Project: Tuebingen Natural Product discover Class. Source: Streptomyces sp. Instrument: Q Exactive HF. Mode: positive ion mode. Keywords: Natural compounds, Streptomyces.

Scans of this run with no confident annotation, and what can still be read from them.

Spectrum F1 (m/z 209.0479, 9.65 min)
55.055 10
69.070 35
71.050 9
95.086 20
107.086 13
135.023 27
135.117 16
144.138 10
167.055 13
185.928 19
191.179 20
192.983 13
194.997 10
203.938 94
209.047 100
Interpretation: Likely inorganic or metal-containing ion. A better scan would help confirm this. Estimated probability 0.78.

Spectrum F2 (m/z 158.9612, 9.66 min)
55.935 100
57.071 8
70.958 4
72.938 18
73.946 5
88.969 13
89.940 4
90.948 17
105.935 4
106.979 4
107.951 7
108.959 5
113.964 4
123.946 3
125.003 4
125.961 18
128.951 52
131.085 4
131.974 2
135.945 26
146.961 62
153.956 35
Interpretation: Likely inorganic or metal-containing ion. Estimated probability 0.80.

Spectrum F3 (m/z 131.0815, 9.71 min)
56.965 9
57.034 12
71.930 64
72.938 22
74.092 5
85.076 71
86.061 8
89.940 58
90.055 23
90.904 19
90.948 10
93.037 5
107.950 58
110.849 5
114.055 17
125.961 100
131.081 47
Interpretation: Ion C5H11N2O2+, likely [M+H]+ of C5H10N2O2; structure open. Much of the strong signal is not assigned to this ion.
